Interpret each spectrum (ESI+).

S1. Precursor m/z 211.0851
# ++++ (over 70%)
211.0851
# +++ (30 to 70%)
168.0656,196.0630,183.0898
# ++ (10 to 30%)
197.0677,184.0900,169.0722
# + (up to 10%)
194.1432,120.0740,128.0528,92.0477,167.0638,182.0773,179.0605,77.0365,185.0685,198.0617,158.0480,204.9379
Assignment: Best ion formula, uncertain: C13H11N2O+. This scan alone may not settle the call. tR 103 s.

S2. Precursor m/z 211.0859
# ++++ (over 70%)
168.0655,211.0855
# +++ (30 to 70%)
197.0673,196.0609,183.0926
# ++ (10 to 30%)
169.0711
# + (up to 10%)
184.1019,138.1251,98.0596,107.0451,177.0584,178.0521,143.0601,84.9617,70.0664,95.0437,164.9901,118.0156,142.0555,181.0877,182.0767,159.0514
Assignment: Best ion formula, uncertain: C13H11N2O+. This scan alone may not settle the call. Some main peaks are unassigned, so the spectrum may be mixed. tR 118 s.

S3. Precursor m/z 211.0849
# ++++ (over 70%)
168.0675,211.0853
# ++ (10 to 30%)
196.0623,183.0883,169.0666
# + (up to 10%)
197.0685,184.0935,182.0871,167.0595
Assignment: [M+H]+ of C13H10N2O, probably Pyocyanin, C[n+]1c2ccccc2nc2c([O-])cccc21. Class: Diazanaphthalenes. tR 107 s.
Ranked candidates for C13H10N2O [M+H]+: Pyocyanin, C[n+]1c2ccccc2nc2c([O-])cccc21, p=0.89; none of these, p=0.11
Peaks: 211.0853 C13H11N2O+ precursor; 169.0666 C12H9O+ (loss of CH2N2); 167.0595 C11H7N2+ (loss of C2H4O)

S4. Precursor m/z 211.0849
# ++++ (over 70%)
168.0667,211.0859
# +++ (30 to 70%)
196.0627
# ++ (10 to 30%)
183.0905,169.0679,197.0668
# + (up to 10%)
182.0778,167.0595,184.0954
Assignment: [M+H]+ of C13H10N2O, probably Pyocyanin, C[n+]1c2ccccc2nc2c([O-])cccc21. Class: Diazanaphthalenes. tR 105 s.
Ranked candidates for C13H10N2O [M+H]+: Pyocyanin, C[n+]1c2ccccc2nc2c([O-])cccc21, p=0.89; none of these, p=0.11
Peaks: 211.0859 C13H11N2O+ precursor; 183.0905 C12H11N2+ (loss of CO); 167.0595 C11H7N2+ (loss of C2H4O)

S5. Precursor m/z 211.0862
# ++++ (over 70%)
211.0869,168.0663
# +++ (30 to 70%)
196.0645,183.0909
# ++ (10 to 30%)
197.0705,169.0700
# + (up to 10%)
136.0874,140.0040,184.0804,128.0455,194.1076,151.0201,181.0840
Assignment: [M+H]+ of C13H10N2O, probably Pyocyanin, C[n+]1c2ccccc2nc2c([O-])cccc21. tR 101 s.
Ranked candidates for C13H10N2O [M+H]+: Pyocyanin, C[n+]1c2ccccc2nc2c([O-])cccc21, p=0.88; none of these, p=0.12
Peaks: 211.0869 C13H11N2O+ precursor; 183.0909 C12H11N2+ (loss of CO)

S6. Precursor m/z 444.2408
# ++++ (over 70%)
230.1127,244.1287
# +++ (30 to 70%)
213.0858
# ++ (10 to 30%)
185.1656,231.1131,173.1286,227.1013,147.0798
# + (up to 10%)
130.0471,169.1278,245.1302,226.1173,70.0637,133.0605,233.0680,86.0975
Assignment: Best ion formula, uncertain: C25H34NO6+. The call may need more than this one scan. tR 107 s.
Peaks: 147.0798 C10H11O+

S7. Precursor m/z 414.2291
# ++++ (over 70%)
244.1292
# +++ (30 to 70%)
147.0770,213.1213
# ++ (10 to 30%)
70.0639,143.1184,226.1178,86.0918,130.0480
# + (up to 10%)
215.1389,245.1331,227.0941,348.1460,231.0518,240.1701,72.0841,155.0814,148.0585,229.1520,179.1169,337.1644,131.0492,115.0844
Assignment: Best ion formula, uncertain: C24H32NO5+. Another ion of the same compound would help confirm this. tR 109 s.
Peaks: 148.0585 C5H10NO4+; 130.0480 C5H8NO3+; 70.0639 C4H8N+

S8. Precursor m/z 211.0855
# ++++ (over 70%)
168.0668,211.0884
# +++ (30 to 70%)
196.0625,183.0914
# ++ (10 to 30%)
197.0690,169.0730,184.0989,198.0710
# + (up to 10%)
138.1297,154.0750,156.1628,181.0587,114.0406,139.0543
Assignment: [M+H]+ of C13H10N2O, probably Pyocyanin, C[n+]1c2ccccc2nc2c([O-])cccc21. tR 113 s.
Ranked candidates for C13H10N2O [M+H]+: Pyocyanin, C[n+]1c2ccccc2nc2c([O-])cccc21, p=0.88; none of these, p=0.12
Peaks: 211.0884 C13H11N2O+ precursor; 197.0690 C12H9N2O+ (loss of CH2); 183.0914 C12H11N2+ (loss of CO); 139.0543 C11H7+ (loss of C2H4N2O)

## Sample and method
Species: Pseudomonas aeruginosa
MS platform: microTOF LC
Study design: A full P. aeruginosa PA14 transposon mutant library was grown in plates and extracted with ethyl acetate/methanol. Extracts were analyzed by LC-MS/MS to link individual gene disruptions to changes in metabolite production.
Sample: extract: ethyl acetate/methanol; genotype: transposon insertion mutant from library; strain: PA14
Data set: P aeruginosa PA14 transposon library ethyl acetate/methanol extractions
